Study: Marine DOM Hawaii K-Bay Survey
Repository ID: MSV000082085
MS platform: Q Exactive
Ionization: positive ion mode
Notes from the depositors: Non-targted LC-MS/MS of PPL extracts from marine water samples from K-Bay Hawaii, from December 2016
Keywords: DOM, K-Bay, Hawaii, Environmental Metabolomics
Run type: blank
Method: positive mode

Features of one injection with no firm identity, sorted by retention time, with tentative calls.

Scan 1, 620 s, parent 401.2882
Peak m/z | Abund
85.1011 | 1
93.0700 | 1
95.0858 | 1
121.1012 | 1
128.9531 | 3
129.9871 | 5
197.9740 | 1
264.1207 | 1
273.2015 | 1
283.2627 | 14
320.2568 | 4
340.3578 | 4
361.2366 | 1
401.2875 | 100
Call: Ion formula probably C22H41O6+. A better scan would help confirm this. Estimated probability 0.79.
Annotated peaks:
85.1011 C6H13+
93.0700 C7H9+
95.0858 C7H11+
121.1012 C9H13+
283.2627 C18H35O2+
401.2875 C22H41O6+ precursor

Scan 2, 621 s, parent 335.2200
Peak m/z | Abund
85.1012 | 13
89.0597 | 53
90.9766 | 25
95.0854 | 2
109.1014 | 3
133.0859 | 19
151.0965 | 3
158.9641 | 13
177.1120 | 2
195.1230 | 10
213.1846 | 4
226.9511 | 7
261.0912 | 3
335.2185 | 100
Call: Low-mass fragments fit 133.0859 C6H13O3+, 109.1014 C8H13+, 89.0597 C4H9O2+, 85.1012 C6H13+. Formula: undetermined. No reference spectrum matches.

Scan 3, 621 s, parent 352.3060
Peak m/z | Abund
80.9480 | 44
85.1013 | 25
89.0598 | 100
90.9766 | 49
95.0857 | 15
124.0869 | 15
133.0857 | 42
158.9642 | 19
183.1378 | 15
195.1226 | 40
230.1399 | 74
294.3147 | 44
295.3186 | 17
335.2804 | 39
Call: C18H42NO5+; most likely C18H38O5 as [M+NH4]+. No structure assigned. Likely class: Organooxygen compounds. Estimated probability 0.70.
Annotated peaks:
85.1013 C6H13+
95.0857 C7H11+
183.1378 C11H19O2+
195.1226 C8H19O5+
335.2804 C18H39O5+
Ranked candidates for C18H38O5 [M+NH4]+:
2-[2-[2-(2-decoxyethoxy)ethoxy]ethoxy]ethanol, CCCCCCCCCCOCCOCCOCCOCCO (0.12)
2-[2-[2-[2-(8-methylnonoxy)ethoxy]ethoxy]ethoxy]ethanol, CC(C)CCCCCCCOCCOCCOCCOCCO (0.08)
2-[2-[2-[2-(5-methylnonoxy)ethoxy]ethoxy]ethoxy]ethanol, CCCCC(C)CCCCOCCOCCOCCOCCO (0.06)
other (0.74)

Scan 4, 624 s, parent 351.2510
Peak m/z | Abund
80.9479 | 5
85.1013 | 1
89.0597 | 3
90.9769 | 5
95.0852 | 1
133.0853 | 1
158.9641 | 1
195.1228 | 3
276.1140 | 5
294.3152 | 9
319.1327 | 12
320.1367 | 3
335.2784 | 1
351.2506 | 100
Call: Ion formula probably C19H36NaO4+. A better scan would help confirm this.

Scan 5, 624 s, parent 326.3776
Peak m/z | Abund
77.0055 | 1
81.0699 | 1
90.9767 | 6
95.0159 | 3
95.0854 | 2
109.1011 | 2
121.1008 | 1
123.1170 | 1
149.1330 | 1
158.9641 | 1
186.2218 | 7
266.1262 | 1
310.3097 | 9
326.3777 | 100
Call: Ion formula probably C22H48N+. The call may need more than this one scan.

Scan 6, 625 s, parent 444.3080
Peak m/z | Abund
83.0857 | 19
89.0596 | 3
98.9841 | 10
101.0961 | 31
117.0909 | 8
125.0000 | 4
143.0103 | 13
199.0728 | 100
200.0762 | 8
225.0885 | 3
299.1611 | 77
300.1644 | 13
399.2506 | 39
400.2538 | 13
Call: C20H47NO7P+; most likely C20H43O7P as [M+NH4]+. No structure assigned. Estimated probability 0.85.
Annotated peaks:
83.0857 C6H11+
98.9841 H4O4P+
101.0961 C6H13O+
117.0909 C6H13O2+
143.0103 C2H8O5P+
199.0728 C6H16O5P+
299.1611 C12H28O6P+
399.2506 C18H40O7P+
Ranked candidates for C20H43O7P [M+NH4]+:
CCCCCCOCCOP(=O)(OCCOCCCC)OCCOCCCC (in silico) (0.10)
other (0.90)

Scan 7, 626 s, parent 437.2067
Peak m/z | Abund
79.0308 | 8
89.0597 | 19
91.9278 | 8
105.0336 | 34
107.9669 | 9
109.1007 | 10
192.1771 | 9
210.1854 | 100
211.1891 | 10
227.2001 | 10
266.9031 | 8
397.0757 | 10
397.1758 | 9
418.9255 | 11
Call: Low-mass fragments fit 109.1007 C8H13+, 89.0597 C4H9O2+. Tentative formulas, best first: C25H29N2O5+ 0.49. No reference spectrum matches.

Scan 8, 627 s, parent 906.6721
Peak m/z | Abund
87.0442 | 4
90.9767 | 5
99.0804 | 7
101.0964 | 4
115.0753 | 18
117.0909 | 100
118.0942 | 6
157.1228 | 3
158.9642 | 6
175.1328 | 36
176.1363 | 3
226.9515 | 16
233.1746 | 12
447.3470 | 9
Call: [M+NH4]+ of C45H92O16, probably CC(O)COC(C)COC(C)COC(C)COC(C)COC(C)COC(C)COC(C)COC(C)COC(C)COC(C)COC(C)COC(C)COC(C)COC(C)CO. Likely class: Organooxygen compounds. Estimated probability 0.76.
Annotated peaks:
99.0804 C6H11O+
101.0964 C6H13O+
115.0753 C6H11O2+
117.0909 C6H13O2+
175.1328 C9H19O3+
233.1746 C12H25O4+
447.3470 C28H47O4+
Ranked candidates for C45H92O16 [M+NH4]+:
CC(O)COC(C)COC(C)COC(C)COC(C)COC(C)COC(C)COC(C)COC(C)COC(C)COC(C)COC(C)COC(C)COC(C)COC(C)CO (0.76)
other (0.24)

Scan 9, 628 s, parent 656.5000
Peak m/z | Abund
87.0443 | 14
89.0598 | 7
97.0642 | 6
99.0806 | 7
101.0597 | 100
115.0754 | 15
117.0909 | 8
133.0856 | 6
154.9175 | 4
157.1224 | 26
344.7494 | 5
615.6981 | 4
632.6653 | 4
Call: Tentative formulas, best first: C37H71NO6P+ 0.60. If C37H71NO6P+: main product ions: 157.1224 C9H17O2+, 117.0909 C6H13O2+, 115.0754 C6H11O2+, 101.0597 C5H9O2+, 99.0806 C6H11O+, 97.0642 C6H9O+, 87.0443 C4H7O2+. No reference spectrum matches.

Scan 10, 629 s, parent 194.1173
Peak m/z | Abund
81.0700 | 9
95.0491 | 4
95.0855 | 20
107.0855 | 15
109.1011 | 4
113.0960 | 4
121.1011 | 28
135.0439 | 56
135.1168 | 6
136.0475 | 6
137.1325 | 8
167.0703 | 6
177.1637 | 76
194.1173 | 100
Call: Composition C11H16NO2+; not identified further. Estimated probability 1.00.
Annotated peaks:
81.0700 C6H9+
95.0491 C6H7O+
95.0855 C7H11+
107.0855 C8H11+
109.1011 C8H13+
113.0960 C7H13O+
121.1011 C9H13+
135.0439 C8H7O2+
135.1168 C10H15+
194.1173 C11H16NO2+ precursor
Ranked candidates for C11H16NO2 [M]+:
(4-carboxyphenyl)methyl-trimethylazanium, C[N+](C)(C)Cc1ccc(C(=O)O)cc1 (0.09)
C[N+](C)(C)CC(=O)c1ccc(O)cc1 (in silico) (0.05)
other (0.86)

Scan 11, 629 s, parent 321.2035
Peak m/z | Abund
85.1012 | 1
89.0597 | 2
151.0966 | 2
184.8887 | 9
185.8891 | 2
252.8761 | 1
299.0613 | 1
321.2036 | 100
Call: Composition C17H30NaO4+; not identified further. This ion alone may not settle the call.

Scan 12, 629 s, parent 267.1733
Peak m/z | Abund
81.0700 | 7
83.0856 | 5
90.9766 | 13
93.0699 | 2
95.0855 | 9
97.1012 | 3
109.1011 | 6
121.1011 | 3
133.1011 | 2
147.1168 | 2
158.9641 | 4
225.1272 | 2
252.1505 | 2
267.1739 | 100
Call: Mass differences fit C3H6 to 225.1272. Low-mass fragments fit 147.1168 C11H15+, 133.1011 C10H13+, 121.1011 C9H13+, 109.1011 C8H13+, 97.1012 C7H13+, 95.0855 C7H11+, 93.0699 C7H9+, 83.0856 C6H11+, 81.0700 C6H9+. Formula: undetermined. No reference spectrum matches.

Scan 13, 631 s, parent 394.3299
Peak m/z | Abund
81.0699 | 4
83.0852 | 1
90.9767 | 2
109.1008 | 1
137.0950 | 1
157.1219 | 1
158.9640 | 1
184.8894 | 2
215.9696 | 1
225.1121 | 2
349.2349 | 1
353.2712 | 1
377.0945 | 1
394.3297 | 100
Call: Composition C22H45NNaO3+; not identified further. This ion alone may not settle the call.

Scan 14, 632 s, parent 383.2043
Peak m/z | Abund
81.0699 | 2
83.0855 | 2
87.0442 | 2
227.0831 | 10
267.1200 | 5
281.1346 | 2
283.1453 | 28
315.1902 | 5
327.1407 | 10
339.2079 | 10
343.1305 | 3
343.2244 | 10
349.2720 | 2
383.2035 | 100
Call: Composition C18H32NaO7+; not identified further.

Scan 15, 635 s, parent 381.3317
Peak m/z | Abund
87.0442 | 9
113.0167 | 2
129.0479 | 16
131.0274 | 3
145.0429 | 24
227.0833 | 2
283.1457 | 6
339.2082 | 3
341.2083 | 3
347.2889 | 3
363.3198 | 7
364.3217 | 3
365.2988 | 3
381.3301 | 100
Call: Low-mass fragments fit 87.0442 C4H7O2+. Formula: undetermined. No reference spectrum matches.

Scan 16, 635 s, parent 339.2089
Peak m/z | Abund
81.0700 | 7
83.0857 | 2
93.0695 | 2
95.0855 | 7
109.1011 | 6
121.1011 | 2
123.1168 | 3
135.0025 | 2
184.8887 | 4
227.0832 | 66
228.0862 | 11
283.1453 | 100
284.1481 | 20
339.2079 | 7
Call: Low-mass fragments fit 109.1011 C8H13+, 95.0855 C7H11+, 81.0700 C6H9+. Formula: undetermined. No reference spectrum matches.

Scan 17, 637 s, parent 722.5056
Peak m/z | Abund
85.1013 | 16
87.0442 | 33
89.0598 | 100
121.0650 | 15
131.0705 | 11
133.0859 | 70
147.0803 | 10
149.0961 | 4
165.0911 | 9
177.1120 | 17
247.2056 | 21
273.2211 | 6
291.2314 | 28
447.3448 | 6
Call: [M+NH4]+ of C37H68O12; a weak lead is CCCCCCCCCc1ccc(OCCOCCOCCOCCOCCOCCOCCOCCOCCOCCOCCO)cc1 or something close to it. Likely class: Phenol ethers. Estimated probability 0.52.
Annotated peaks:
85.1013 C6H13+
87.0442 C4H7O2+
89.0598 C4H9O2+
121.0650 C8H9O+
131.0705 C6H11O3+
133.0859 C6H13O3+
147.0803 C10H11O+
165.0911 C10H13O2+
177.1120 C8H17O4+
247.2056 C17H27O+
273.2211 C19H29O+
291.2314 C19H31O2+
Ranked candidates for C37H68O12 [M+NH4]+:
CCCCCCCCCc1ccc(OCCOCCOCCOCCOCCOCCOCCOCCOCCOCCOCCO)cc1 (0.37)
CCCCCCC(C)(C)c1ccc(OCCOCCOCCOCCOCCOCCOCCOCCOCCOCCOCCO)cc1 (0.11)
CCC(C)CCC(CC)c1ccc(OCCOCCOCCOCCOCCOCCOCCOCCOCCOCCOCCO)cc1 (0.06)
other (0.46)

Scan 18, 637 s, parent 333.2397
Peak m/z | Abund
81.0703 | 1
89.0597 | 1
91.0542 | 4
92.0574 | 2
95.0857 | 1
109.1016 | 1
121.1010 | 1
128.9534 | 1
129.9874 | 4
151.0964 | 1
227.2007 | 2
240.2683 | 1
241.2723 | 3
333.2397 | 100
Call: Low-mass fragments fit 121.1010 C9H13+, 109.1016 C8H13+, 95.0857 C7H11+, 91.0542 C7H7+, 89.0597 C4H9O2+, 81.0703 C6H9+. Formula: undetermined. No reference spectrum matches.

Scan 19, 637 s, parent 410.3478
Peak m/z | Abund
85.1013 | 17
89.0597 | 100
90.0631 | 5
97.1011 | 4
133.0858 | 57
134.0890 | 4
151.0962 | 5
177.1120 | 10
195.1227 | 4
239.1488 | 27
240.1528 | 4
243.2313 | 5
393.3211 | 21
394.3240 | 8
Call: [M+NH4]+ of C21H44O6; a weak lead is 2-[2-[2-[2-(2-undecoxyethoxy)ethoxy]ethoxy]ethoxy]ethanol, CCCCCCCCCCCOCCOCCOCCOCCOCCO or something close to it. Likely class: Organooxygen compounds. Estimated probability 0.66.
Annotated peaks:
85.1013 C6H13+
151.0962 C6H15O4+
239.1488 C10H23O6+
393.3211 C21H45O6+
Ranked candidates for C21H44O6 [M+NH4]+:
2-[2-[2-[2-(2-undecoxyethoxy)ethoxy]ethoxy]ethoxy]ethanol, CCCCCCCCCCCOCCOCCOCCOCCOCCO (0.66)
CC(C)CCCCCCCCOCCOCCOCCOCCOCCO (0.05)
other (0.29)

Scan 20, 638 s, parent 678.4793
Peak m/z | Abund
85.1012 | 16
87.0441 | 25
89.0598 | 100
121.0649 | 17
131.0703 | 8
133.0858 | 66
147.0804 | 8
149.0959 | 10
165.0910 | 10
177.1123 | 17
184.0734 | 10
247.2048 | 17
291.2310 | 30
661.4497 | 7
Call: [M+NH4]+ of C35H64O11; a weak lead is CCCCCCCCCc1ccc(OCCOCCOCCOCCOCCOCCOCCOCCOCCOCCO)cc1 or something close to it. Likely class: Phenol ethers. Estimated probability 0.52.
Annotated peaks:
85.1012 C6H13+
87.0441 C4H7O2+
89.0598 C4H9O2+
121.0649 C8H9O+
131.0703 C6H11O3+
133.0858 C6H13O3+
147.0804 C10H11O+
149.0959 C10H13O+
165.0910 C10H13O2+
177.1123 C8H17O4+
184.0734 C9H12O4+•
247.2048 C17H27O+
291.2310 C19H31O2+
661.4497 C35H65O11+
Ranked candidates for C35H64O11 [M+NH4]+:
CCCCCCCCCc1ccc(OCCOCCOCCOCCOCCOCCOCCOCCOCCOCCO)cc1 (0.18)
CCCCCCC(C)(C)c1ccc(OCCOCCOCCOCCOCCOCCOCCOCCOCCOCCO)cc1 (0.14)
CC(C)CC(C)CC(C)c1ccc(OCCOCCOCCOCCOCCOCCOCCOCCOCCOCCO)cc1 (0.06)
other (0.62)

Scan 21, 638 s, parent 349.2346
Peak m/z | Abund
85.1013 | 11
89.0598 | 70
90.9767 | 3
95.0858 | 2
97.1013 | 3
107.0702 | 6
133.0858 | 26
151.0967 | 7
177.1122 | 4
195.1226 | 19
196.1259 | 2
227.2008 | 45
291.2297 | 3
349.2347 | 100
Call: Low-mass fragments fit 133.0858 C6H13O3+, 107.0702 C4H11O3+, 89.0598 C4H9O2+, 85.1013 C6H13+. Formula: undetermined. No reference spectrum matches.

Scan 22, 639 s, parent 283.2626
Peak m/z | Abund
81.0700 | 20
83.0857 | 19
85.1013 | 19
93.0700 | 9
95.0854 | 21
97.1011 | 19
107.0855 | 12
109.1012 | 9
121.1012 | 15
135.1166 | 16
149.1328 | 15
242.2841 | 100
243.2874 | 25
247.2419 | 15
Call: Composition C18H35O2+; not identified further. Estimated probability 1.00.
Annotated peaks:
81.0700 C6H9+
83.0857 C6H11+
85.1013 C6H13+
93.0700 C7H9+
95.0854 C7H11+
97.1011 C7H13+
107.0855 C8H11+
109.1012 C8H13+
121.1012 C9H13+
135.1166 C10H15+
149.1328 C11H17+
247.2419 C18H31+

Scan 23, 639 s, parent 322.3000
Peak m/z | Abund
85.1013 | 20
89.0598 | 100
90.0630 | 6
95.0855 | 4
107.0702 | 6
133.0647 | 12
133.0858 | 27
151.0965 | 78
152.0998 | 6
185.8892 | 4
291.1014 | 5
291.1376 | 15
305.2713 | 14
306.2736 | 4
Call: Low-mass fragments fit 107.0702 C4H11O3+, 89.0598 C4H9O2+, 85.1013 C6H13+. Formula: undetermined. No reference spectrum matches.

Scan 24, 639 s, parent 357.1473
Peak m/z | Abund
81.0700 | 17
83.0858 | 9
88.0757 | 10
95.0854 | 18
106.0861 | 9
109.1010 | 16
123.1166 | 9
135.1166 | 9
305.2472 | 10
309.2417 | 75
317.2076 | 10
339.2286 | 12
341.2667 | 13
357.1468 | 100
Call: Low-mass fragments fit 135.1166 C10H15+, 123.1166 C9H15+, 109.1010 C8H13+, 106.0861 C4H12NO2+, 95.0854 C7H11+, 88.0757 C4H10NO+, 83.0858 C6H11+, 81.0700 C6H9+. Formula: undetermined. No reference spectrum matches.

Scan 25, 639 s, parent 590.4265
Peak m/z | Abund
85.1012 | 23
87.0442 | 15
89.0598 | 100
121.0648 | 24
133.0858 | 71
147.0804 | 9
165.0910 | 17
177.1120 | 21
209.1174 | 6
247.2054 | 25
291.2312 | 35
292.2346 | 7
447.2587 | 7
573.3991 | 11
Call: [M+NH4]+ of C31H56O9; a weak lead is CCCCCCCCCc1ccc(OCCOCCOCCOCCOCCOCCOCCOCCO)cc1 or something close to it. Likely class: Phenol ethers. Estimated probability 0.52.
Annotated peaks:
85.1012 C6H13+
87.0442 C4H7O2+
121.0648 C8H9O+
147.0804 C10H11O+
165.0910 C10H13O2+
209.1174 C12H17O3+
247.2054 C17H27O+
291.2312 C19H31O2+
447.2587 C22H39O9+
573.3991 C31H57O9+
Ranked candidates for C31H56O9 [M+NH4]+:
CCCCCCCCCc1ccc(OCCOCCOCCOCCOCCOCCOCCOCCO)cc1 (0.30)
CCCCCCC(C)(C)c1ccc(OCCOCCOCCOCCOCCOCCOCCOCCO)cc1 (0.20)
other (0.50)

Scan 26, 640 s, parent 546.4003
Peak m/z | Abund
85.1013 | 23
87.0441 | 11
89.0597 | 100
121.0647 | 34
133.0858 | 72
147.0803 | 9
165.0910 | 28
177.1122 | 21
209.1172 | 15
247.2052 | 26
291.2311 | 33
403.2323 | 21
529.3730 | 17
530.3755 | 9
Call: [M+NH4]+ of C29H52O8; a weak lead is CCCCCCCCCc1ccc(OCCOCCOCCOCCOCCOCCOCCO)cc1 or something close to it. Likely class: Benzene and substituted derivatives. Estimated probability 0.52.
Annotated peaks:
85.1013 C6H13+
87.0441 C4H7O2+
121.0647 C8H9O+
147.0803 C10H11O+
165.0910 C10H13O2+
209.1172 C12H17O3+
247.2052 C17H27O+
291.2311 C19H31O2+
403.2323 C20H35O8+
529.3730 C29H53O8+
Ranked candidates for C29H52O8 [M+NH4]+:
CCCCCCCCCc1ccc(OCCOCCOCCOCCOCCOCCOCCO)cc1 (0.22)
CCCCCCC(C)(C)c1ccc(OCCOCCOCCOCCOCCOCCOCCO)cc1 (0.18)
other (0.60)

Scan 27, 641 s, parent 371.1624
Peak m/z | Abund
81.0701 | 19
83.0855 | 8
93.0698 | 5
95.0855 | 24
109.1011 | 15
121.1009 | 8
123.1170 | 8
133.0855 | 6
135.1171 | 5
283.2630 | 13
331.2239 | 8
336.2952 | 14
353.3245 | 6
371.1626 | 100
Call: Low-mass fragments fit 135.1171 C10H15+, 123.1170 C9H15+, 121.1009 C9H13+, 109.1011 C8H13+, 95.0855 C7H11+, 93.0698 C7H9+, 83.0855 C6H11+, 81.0701 C6H9+. Formula: undetermined. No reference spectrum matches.

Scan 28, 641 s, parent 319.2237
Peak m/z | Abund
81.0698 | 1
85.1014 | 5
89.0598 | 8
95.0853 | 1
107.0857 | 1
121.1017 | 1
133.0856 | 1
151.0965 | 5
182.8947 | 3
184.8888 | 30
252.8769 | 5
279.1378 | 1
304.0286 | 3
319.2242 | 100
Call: Ion formula probably C18H32NaO3+. This ion alone may not settle the call.

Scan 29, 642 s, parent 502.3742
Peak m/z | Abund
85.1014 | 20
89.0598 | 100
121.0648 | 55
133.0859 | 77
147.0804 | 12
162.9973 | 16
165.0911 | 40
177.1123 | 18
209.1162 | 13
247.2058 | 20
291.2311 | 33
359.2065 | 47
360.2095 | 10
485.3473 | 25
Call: [M+NH4]+ of C27H48O7; a weak lead is CCCCCCCCCc1ccc(OCCOCCOCCOCCOCCOCCO)cc1 or something close to it. Likely class: Benzene and substituted derivatives. Estimated probability 0.51.
Annotated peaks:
85.1014 C6H13+
121.0648 C8H9O+
147.0804 C10H11O+
165.0911 C10H13O2+
247.2058 C17H27O+
359.2065 C18H31O7+
485.3473 C27H49O7+
Ranked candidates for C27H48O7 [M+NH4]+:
CCCCCCC(C)(C)c1ccc(OCCOCCOCCOCCOCCOCCO)cc1 (0.21)
CCCCCCCCCc1ccc(OCCOCCOCCOCCOCCOCCO)cc1 (0.14)
other (0.65)
